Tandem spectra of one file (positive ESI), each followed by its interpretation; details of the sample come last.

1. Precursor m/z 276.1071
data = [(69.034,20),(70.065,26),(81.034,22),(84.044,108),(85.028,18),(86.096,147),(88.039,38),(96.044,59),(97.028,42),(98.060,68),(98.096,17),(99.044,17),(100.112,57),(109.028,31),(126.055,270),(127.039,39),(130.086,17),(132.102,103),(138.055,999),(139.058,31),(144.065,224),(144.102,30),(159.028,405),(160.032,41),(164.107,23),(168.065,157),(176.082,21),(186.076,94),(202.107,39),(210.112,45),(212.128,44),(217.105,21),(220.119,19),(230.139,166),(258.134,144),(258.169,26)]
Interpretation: [M+H-H2O]+ of C11H19NO8, probably N-Acetylmuramic Acid, CC(=O)NC1C(O)OC(CO)C(O)C1OC(C)C(=O)O. Likely class: Organooxygen compounds. RT = 0.4 min.
Peak formulas, by exact mass: 84.044 = C4H6NO+ | 86.096 = C5H12N+ | 96.044 = C5H6NO+ | 97.028 = C5H5O2+ | 98.060 = C5H8NO+ | 100.112 = C6H14N+ | 126.055 = C6H8NO2+ | 132.102 = C6H14NO2+ | 138.055 = C7H8NO2+ | 144.065 = C6H10NO3+ | 168.065 = C8H10NO3+ | 186.076 = C8H12NO4+ (C3H6O3 lost)
Possible structures (probability): N-Acetylmuramic Acid, CC(=O)NC1C(O)OC(CO)C(O)C1OC(C)C(=O)O as [M+H-H2O]+ 70% | CC(O)=NC1C2OCC(O2)C(O)C1OC(C)C(=O)O as [M+H]+ 17% | something else 13%

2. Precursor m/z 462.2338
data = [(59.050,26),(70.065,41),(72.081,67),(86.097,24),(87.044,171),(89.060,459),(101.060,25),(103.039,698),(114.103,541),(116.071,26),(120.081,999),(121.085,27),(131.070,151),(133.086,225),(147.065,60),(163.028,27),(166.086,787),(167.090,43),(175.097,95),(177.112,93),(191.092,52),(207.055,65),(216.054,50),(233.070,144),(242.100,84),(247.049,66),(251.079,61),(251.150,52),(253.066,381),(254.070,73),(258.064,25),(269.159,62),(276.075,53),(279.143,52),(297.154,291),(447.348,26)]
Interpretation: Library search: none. Formula: undetermined. By mass alone: 131.070 C6H11O3+, 120.081 C8H10N+, 103.039 C4H7O3+, 89.060 C4H9O2+, 87.044 C4H7O2+, 72.081 C4H10N+. RT = 0.5 min

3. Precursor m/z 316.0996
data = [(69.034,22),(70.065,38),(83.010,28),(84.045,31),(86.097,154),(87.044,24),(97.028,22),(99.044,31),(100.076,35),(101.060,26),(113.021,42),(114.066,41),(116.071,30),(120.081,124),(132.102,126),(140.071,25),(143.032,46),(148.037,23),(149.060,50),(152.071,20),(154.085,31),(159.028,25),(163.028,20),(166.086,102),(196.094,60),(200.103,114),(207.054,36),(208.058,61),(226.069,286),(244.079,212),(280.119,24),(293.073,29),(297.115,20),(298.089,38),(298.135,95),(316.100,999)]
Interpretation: [M+Na]+ of C11H19NO8, probably N-Acetylmuramic Acid, CC(=O)NC1C(O)OC(CO)C(O)C1OC(C)C(=O)O. Likely class: Organooxygen compounds. RT = 0.4 min.
Peak formulas, by exact mass: 69.034 = C4H5O+ | 70.065 = C4H8N+ | 83.010 = C2H4NaO2+ | 84.045 = C4H6NO+ | 86.097 = C5H12N+ | 87.044 = C4H7O2+ | 97.028 = C5H5O2+ | 99.044 = C5H7O2+ | 100.076 = C5H10NO+ | 101.060 = C5H9O2+ | 113.021 = C3H6NaO3+ | 116.071 = C5H10NO2+ | 120.081 = C8H10N+ | 132.102 = C6H14NO2+ | 140.071 = C7H10NO2+ | 143.032 = C4H8NaO4+ | 148.037 = C6H7NNaO2+ | 149.060 = C9H9O2+ | 152.071 = C8H10NO2+ | 159.028 = C6H7O5+ | 166.086 = C9H12NO2+ | 196.094 = C8H15NNaO3+ | 208.058 = C8H11NNaO4+ | 226.069 = C8H13NNaO5+ (C3H6O3 lost) | 244.079 = C8H15NNaO6+ (C3H4O2 lost) | 298.089 = C11H17NNaO7+ (H2O lost) | 316.100 = precursor
Possible structures for C11H19NO8 [M+Na]+ (probability): N-Acetylmuramic Acid, CC(=O)NC1C(O)OC(CO)C(O)C1OC(C)C(=O)O 86% | something else 14%

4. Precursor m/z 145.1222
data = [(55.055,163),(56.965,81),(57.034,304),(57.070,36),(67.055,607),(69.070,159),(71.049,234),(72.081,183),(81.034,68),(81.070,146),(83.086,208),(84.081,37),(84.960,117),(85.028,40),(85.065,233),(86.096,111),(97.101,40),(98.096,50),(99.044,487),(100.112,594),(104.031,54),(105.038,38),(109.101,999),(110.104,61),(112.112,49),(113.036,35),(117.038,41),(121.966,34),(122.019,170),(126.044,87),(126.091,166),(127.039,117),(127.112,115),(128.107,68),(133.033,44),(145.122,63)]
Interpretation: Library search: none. Formula: undetermined. Losses from the precursor: H2O to 127.112, 2 H2O to 109.101. By mass alone: 100.112 C6H14N+, 86.096 C5H12N+, 83.086 C6H11+, 72.081 C4H10N+, 71.049 C4H7O+, 69.070 C5H9+, 57.034 C3H5O+, 55.055 C4H7+. RT = 0.6 min

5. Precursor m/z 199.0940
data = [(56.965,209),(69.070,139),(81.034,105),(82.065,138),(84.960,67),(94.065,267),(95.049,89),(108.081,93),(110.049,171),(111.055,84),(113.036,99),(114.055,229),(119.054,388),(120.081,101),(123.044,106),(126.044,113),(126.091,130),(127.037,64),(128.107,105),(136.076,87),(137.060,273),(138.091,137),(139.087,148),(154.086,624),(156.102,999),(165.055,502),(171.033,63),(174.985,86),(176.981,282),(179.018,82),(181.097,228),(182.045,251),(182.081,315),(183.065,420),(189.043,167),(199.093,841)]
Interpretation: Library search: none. Formula: undetermined. By mass alone: 120.081 C8H10N+, 108.081 C7H10N+, 94.065 C6H8N+, 82.065 C5H8N+, 69.070 C5H9+. RT = 0.6 min

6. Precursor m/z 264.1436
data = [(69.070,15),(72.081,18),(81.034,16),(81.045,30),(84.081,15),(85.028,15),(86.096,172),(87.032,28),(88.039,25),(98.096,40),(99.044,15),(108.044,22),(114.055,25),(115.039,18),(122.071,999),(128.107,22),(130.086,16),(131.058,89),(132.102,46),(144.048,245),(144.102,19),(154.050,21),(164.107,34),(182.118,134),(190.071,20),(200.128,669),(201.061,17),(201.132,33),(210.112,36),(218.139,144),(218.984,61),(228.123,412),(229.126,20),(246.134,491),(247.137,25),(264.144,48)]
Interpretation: Ion C11H22NO6+, likely [M+H]+ of C11H21NO6; structure open. Likely class: Carboxylic acids and derivatives. RT = 0.3 min.
Peak formulas, by exact mass: 86.096 = C5H12N+ | 132.102 = C6H14NO2+ | 182.118 = C10H16NO2+ (CH6O4 lost) | 200.128 = C10H18NO3+ (CH2O2 + H2O lost) | 218.139 = C10H20NO4+ (CH2O2 lost) | 228.123 = C11H18NO4+ (2 H2O lost) | 246.134 = C11H20NO5+ (H2O lost) | 264.144 = precursor
Possible structures for C11H21NO6 [M+H]+ (probability): CC(C)CC(NCC(=O)C(O)C(O)CO)C(=O)O 19% | CC(C)CC(NCC1(O)OCC(O)C1O)C(=O)O (in silico) 6% | something else 75%

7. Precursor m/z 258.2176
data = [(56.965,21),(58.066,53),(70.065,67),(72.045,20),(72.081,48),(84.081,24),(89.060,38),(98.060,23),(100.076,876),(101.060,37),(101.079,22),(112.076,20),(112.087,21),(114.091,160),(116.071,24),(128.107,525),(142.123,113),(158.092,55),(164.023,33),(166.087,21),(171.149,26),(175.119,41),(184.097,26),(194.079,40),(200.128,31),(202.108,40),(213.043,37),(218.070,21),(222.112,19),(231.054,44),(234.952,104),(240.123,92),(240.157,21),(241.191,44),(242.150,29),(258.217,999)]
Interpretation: Ion C13H28N3O2+, likely [M+H]+ of C13H27N3O2; structure open. RT = 0.6 min.
Peak formulas, by exact mass: 58.066 = C3H8N+ | 70.065 = C4H8N+ | 72.081 = C4H10N+ | 100.076 = C5H10NO+ | 101.060 = C5H9O2+ | 114.091 = C6H12NO+ | 128.107 = C7H14NO+ | 142.123 = C8H16NO+ | 158.092 = C6H12N3O2+ | 241.191 = C13H25N2O2+ (NH3 lost) | 258.217 = precursor
Possible structures for C13H27N3O2 [M+H]+ (probability): CCCC(=O)NCCCCNCCCNC(C)=O (in silico) 12% | CCCC(=O)NCCCNCCCCNC(C)=O (in silico) 7% | something else 81%

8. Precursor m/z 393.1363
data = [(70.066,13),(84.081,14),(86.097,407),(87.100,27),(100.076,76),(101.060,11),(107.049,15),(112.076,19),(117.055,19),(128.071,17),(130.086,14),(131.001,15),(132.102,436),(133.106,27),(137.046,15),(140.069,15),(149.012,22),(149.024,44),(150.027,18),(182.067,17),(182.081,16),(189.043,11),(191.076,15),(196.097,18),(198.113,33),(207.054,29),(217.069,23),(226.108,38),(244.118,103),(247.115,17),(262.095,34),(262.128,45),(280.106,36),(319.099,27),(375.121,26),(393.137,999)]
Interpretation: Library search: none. Formula: undetermined. By mass alone: 132.102 C6H14NO2+, 100.076 C5H10NO+, 86.097 C5H12N+. RT = 0.4 min

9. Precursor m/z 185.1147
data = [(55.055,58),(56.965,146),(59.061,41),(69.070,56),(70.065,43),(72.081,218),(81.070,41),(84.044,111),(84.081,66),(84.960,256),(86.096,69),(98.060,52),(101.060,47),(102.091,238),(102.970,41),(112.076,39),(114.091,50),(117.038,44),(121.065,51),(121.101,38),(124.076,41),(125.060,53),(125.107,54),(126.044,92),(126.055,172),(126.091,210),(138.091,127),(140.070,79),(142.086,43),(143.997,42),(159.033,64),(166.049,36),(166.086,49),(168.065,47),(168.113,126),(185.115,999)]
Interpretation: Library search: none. Formula: undetermined. By mass alone: 125.107 C7H13N2+, 125.060 C7H9O2+, 124.076 C7H10NO+, 112.076 C6H10NO+. RT = 0.6 min

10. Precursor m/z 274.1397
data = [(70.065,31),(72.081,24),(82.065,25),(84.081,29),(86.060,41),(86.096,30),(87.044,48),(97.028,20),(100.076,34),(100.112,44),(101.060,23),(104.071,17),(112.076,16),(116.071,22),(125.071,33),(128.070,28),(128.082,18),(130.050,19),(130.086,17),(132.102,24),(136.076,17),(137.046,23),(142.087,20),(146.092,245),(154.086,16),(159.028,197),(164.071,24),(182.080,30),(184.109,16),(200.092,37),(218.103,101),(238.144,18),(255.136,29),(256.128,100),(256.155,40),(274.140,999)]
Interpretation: Ion formula probably C11H20N3O5+. RT = 0.4 min.
Peak formulas, by exact mass: 70.065 = C4H8N+ | 72.081 = C4H10N+ | 82.065 = C5H8N+ | 84.081 = C5H10N+ | 86.060 = C4H8NO+ | 86.096 = C5H12N+ | 87.044 = C4H7O2+ | 97.028 = C5H5O2+ | 100.076 = C5H10NO+ | 100.112 = C6H14N+ | 101.060 = C5H9O2+ | 104.071 = C4H10NO2+ | 112.076 = C6H10NO+ | 116.071 = C5H10NO2+ | 125.071 = C6H9N2O+ | 128.070 = C6H10NO2+ | 128.082 = C5H10N3O+ | 130.050 = C5H8NO3+ | 130.086 = C6H12NO2+ | 132.102 = C6H14NO2+ | 136.076 = C8H10NO+ | 142.087 = C7H12NO2+ | 146.092 = C5H12N3O2+ | 154.086 = C8H12NO2+ | 164.071 = C9H10NO2+ | 200.092 = C9H14NO4+ (C2H6N2O lost) | 218.103 = C9H16NO5+ (C2H4N2 lost) | 256.128 = C11H18N3O4+ (H2O lost) | 274.140 = precursor

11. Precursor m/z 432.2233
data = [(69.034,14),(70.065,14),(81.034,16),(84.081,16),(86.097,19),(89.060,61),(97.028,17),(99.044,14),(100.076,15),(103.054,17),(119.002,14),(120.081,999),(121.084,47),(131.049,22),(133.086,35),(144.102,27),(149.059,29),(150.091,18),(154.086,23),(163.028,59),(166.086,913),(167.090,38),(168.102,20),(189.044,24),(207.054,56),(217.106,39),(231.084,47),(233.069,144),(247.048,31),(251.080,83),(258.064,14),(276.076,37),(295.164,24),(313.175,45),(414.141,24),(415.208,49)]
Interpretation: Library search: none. Formula: undetermined. By mass alone: 120.081 C8H10N+, 89.060 C4H9O2+. RT = 0.5 min

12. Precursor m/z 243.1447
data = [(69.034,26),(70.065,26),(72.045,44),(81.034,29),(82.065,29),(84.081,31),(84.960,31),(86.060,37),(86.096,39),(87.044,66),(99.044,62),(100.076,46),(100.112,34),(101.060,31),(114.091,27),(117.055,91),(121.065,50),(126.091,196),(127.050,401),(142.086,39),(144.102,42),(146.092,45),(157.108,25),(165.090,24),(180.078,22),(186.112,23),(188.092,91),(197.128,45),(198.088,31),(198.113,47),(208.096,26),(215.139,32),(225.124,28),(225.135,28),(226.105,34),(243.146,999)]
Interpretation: Ion formula probably C10H19N4O3+. This scan alone may not settle the call. RT = 0.5 min.
Peak formulas, by exact mass: 69.034 = C4H5O+ | 70.065 = C4H8N+ | 72.045 = C3H6NO+ | 81.034 = C5H5O+ | 82.065 = C5H8N+ | 84.081 = C5H10N+ | 86.060 = C4H8NO+ | 86.096 = C5H12N+ | 87.044 = C4H7O2+ | 99.044 = C5H7O2+ | 100.076 = C5H10NO+ | 100.112 = C6H14N+ | 101.060 = C5H9O2+ | 114.091 = C6H12NO+ | 117.055 = C5H9O3+ | 121.065 = C8H9O+ | 126.091 = C7H12NO+ | 127.050 = C5H7N2O2+ | 142.086 = C7H12NO2+ | 144.102 = C7H14NO2+ (C3H5N3O lost) | 146.092 = C5H12N3O2+ (C5H7NO lost) | 157.108 = C6H13N4O+ (C4H6O2 lost) | 186.112 = C9H16NO3+ (CH3N3 lost) | 198.088 = C8H12N3O3+ (C2H7N lost) | 225.135 = C10H17N4O2+ (H2O lost) | 243.146 = precursor

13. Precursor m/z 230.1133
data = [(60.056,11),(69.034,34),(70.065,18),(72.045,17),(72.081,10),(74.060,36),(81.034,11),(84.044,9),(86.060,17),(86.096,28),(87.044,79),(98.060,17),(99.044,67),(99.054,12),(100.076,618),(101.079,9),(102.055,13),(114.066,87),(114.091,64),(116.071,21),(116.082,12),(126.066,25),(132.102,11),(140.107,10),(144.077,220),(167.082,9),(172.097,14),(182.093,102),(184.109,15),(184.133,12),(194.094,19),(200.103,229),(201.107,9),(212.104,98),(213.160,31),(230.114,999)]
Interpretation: Composition C9H16N3O4+; not identified further. This scan alone may not settle the call. RT = 0.4 min.
Peak formulas, by exact mass: 69.034 = C4H5O+ | 74.060 = C3H8NO+ | 86.096 = C5H12N+ | 87.044 = C4H7O2+ | 99.044 = C5H7O2+ | 100.076 = C5H10NO+ | 114.066 = C4H8N3O+ | 114.091 = C6H12NO+ | 126.066 = C5H8N3O+ | 144.077 = C5H10N3O2+ (C4H6O2 lost) | 182.093 = C8H12N3O2+ (CH4O2 lost) | 200.103 = C8H14N3O3+ (CH2O lost) | 212.104 = C9H14N3O3+ (H2O lost) | 230.114 = precursor

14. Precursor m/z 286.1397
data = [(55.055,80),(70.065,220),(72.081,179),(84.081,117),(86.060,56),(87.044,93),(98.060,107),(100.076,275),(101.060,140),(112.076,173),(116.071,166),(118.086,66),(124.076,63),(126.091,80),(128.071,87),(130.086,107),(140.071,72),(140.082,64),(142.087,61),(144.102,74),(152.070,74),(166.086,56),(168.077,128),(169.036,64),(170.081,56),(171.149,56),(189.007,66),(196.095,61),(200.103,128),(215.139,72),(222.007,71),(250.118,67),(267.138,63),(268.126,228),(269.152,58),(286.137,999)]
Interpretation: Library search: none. Formula: undetermined. Losses from the precursor: 2 H2O to 250.118, C6H10O4 to 140.082. By mass alone: 170.081 C8H12NO3+, 142.087 C7H12NO2+, 140.071 C7H10NO2+, 128.071 C6H10NO2+, 124.076 C7H10NO+, 118.086 C5H12NO2+, 116.071 C5H10NO2+, 98.060 C5H8NO+, 87.044 C4H7O2+, 86.060 C4H8NO+, 84.081 C5H10N+, 72.081 C4H10N+, 70.065 C4H8N+, 55.055 C4H7+. RT = 0.5 min

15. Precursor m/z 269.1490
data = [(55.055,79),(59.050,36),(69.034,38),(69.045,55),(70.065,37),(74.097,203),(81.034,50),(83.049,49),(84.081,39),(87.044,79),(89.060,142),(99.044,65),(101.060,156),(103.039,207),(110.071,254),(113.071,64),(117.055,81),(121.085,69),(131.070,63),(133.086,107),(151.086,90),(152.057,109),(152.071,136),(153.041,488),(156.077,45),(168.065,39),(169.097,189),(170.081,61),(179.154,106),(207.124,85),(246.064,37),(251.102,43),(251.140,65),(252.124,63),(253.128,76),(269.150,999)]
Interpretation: Composition C13H21N2O4+; not identified further. This ion alone may not settle the call. RT = 0.5 min.
Peak formulas, by exact mass: 55.055 = C4H7+ | 59.050 = C3H7O+ | 69.034 = C4H5O+ | 69.045 = C3H5N2+ | 70.065 = C4H8N+ | 74.097 = C4H12N+ | 81.034 = C5H5O+ | 83.049 = C5H7O+ | 84.081 = C5H10N+ | 87.044 = C4H7O2+ | 89.060 = C4H9O2+ | 99.044 = C5H7O2+ | 101.060 = C5H9O2+ | 103.039 = C4H7O3+ | 113.071 = C5H9N2O+ | 117.055 = C5H9O3+ | 121.085 = C5H13O3+ | 131.070 = C6H11O3+ | 133.086 = C6H13O3+ | 151.086 = C8H11N2O+ | 152.071 = C8H10NO2+ | 168.065 = C8H10NO3+ | 169.097 = C8H13N2O2+ | 170.081 = C8H12NO3+ (C5H9NO lost) | 179.154 = C11H19N2+ (C2H2O4 lost) | 207.124 = C12H17NO2+• | 251.140 = C13H19N2O3+ (H2O lost) | 252.124 = C13H18NO4+ (NH3 lost) | 269.150 = precursor

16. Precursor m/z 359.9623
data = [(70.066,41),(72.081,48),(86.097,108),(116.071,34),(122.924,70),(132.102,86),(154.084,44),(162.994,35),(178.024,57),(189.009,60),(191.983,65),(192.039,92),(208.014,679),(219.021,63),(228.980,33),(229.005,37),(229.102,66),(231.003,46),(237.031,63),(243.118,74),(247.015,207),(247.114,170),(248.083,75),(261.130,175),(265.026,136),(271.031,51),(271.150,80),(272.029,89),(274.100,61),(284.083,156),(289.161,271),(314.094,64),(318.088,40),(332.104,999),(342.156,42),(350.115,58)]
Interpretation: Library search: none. Formula: undetermined. By mass alone: 132.102 C6H14NO2+, 86.097 C5H12N+. RT = 0.3 min

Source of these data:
Species: Homo sapiens
Acquired on: Q Exactive
Study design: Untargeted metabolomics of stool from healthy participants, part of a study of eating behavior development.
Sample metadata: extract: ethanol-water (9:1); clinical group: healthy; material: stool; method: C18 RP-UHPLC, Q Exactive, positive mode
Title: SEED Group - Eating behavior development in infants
